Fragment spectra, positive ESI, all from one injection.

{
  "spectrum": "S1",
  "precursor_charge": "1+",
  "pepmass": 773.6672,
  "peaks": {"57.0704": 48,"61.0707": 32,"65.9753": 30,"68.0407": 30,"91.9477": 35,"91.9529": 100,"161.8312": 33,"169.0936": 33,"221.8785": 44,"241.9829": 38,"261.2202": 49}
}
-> Tentative composition C49H89O6+. Another ion of the same compound would help confirm this. Much of the strong signal is not assigned to this ion. RT 1146 s. CE 27.5.

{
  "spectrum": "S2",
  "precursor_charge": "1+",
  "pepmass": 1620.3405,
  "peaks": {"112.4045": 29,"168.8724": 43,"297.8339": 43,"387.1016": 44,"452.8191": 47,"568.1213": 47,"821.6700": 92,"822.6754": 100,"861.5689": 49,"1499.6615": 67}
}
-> Ion formula C102H180NaO12+; adduct and structure open. Another ion of the same compound would help confirm this. Much of the strong signal is not assigned to this ion. RT 1169 s. CE 27.5.

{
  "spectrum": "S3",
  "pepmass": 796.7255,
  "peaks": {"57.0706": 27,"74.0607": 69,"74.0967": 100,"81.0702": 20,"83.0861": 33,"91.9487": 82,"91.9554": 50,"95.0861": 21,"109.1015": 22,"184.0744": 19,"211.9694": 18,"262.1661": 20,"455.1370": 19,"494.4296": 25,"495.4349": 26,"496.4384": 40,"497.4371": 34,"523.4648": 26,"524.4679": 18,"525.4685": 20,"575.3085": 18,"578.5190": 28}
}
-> Small ions: 109.1015 C8H13+, 95.0861 C7H11+, 83.0861 C6H11+, 81.0702 C6H9+, 74.0967 C4H12N+, 74.0607 C3H8NO+, 57.0706 C4H9+. RT 1173 s. CE 27.5.

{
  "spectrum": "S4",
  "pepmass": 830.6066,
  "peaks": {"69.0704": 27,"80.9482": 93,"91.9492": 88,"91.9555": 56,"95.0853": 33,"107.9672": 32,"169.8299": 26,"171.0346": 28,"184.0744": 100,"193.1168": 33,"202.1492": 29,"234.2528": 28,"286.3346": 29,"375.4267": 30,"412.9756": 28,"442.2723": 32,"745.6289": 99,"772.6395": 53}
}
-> Tentative composition C49H85NO7P+. This spectrum alone may not be enough to confirm it. Much of the strong signal is not assigned to this ion. RT 1174 s. CE 27.5.

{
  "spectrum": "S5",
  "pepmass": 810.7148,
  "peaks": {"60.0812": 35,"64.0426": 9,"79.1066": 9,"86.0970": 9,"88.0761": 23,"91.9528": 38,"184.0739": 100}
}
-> Small ions: 88.0761 C4H10NO+, 86.0970 C5H12N+, 60.0812 C3H10N+. RT 1174 s. CE 27.5.

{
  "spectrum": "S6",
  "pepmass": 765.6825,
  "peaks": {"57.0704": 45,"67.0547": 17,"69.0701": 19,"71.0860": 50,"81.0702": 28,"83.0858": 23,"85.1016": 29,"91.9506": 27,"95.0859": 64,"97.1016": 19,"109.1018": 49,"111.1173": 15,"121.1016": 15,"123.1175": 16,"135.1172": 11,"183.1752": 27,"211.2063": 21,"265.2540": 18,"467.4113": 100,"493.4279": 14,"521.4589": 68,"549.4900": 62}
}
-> Small ions: 135.1172 C10H15+, 123.1175 C9H15+, 121.1016 C9H13+, 111.1173 C8H15+, 109.1018 C8H13+, 97.1016 C7H13+, 95.0859 C7H11+, 85.1016 C6H13+, 83.0858 C6H11+, 81.0702 C6H9+, 71.0860 C5H11+, 69.0701 C5H9+, 67.0547 C5H7+, 57.0704 C4H9+. RT 1176 s. CE 27.5.

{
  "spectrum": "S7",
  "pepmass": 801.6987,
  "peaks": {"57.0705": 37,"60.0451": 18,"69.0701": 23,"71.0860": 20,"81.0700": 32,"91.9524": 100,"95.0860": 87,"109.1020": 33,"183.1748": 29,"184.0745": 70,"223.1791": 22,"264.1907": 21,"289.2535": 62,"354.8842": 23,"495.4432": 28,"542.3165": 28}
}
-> Small ions: 109.1020 C8H13+, 95.0860 C7H11+, 81.0700 C6H9+, 71.0860 C5H11+, 69.0701 C5H9+, 60.0451 C2H6NO+, 57.0705 C4H9+. RT 1191 s. CE 27.5.

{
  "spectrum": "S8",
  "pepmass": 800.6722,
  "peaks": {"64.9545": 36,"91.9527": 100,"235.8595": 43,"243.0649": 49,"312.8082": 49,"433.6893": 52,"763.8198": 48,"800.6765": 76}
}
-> Tentative composition C48H91NNaO6+. Another ion of the same compound would help confirm this. Much of the strong signal is not assigned to this ion. RT 1194 s. CE 27.5.

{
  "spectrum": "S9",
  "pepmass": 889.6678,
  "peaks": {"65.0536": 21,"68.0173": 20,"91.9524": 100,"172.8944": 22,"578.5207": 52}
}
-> Tentative composition C55H94KO6+. Another ion of the same compound would help confirm this. Much of the strong signal is not assigned to this ion. RT 1200 s. CE 27.5.

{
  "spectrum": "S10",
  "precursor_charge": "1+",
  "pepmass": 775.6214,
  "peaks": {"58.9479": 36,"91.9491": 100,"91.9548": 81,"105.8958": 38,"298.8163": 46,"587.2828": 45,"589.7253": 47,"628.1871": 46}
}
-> Tentative composition C46H88KO6+. Another ion of the same compound would help confirm this. Much of the strong signal is not assigned to this ion. RT 1200 s. CE 27.5.

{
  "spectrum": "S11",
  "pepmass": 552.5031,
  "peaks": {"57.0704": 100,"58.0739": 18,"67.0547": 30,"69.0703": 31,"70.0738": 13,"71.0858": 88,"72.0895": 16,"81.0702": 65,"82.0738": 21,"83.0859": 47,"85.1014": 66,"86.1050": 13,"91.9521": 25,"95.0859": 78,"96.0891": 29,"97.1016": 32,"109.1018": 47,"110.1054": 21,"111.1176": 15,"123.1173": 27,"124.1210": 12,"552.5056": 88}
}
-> Small ions: 123.1173 C9H15+, 111.1176 C8H15+, 109.1018 C8H13+, 97.1016 C7H13+, 95.0859 C7H11+, 85.1014 C6H13+, 83.0859 C6H11+, 81.0702 C6H9+, 71.0858 C5H11+, 69.0703 C5H9+, 67.0547 C5H7+, 57.0704 C4H9+. Tentative formulas, best first: C34H66NO4+, score 0.18. RT 1212 s. CE 27.5.

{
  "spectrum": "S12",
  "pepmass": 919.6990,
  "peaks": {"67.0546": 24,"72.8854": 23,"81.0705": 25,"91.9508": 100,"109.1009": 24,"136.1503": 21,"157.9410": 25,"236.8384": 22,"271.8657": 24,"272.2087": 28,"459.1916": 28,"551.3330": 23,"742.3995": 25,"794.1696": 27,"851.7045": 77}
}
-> Small ions: 81.0705 C6H9+, 67.0546 C5H7+. RT 1212 s. CE 27.5.

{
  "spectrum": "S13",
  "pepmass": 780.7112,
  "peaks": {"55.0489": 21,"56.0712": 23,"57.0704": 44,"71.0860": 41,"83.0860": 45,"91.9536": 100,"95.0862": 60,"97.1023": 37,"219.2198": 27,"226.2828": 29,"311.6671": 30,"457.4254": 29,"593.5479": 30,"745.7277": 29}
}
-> Small ions: 97.1023 C7H13+, 95.0862 C7H11+, 83.0860 C6H11+, 71.0860 C5H11+, 57.0704 C4H9+. RT 1215 s. CE 27.5.

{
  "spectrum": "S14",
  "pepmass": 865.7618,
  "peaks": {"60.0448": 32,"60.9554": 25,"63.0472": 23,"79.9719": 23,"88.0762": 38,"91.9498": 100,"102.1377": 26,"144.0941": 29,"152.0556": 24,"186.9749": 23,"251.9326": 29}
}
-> Small ions: 88.0762 C4H10NO+, 60.0448 C2H6NO+. RT 1215 s. CE 27.5.

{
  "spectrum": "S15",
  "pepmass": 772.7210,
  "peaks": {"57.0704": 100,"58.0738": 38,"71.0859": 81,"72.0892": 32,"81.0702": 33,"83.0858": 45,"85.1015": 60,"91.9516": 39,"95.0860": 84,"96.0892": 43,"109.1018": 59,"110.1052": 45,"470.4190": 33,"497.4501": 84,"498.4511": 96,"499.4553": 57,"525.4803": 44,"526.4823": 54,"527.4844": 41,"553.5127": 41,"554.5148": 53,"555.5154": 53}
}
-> Small ions: 109.1018 C8H13+, 95.0860 C7H11+, 85.1015 C6H13+, 83.0858 C6H11+, 81.0702 C6H9+, 71.0859 C5H11+, 57.0704 C4H9+. RT 1218 s. CE 27.5.

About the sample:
Organism or sample type: Mus musculus
Instrument: Thermo Q Exactive Orbitrap
Run details: medium: linoleic acid-enriched diet; material: blood plasma; treatment: dimethyl fumarate; diet: LA; sample source: Plasma
Study: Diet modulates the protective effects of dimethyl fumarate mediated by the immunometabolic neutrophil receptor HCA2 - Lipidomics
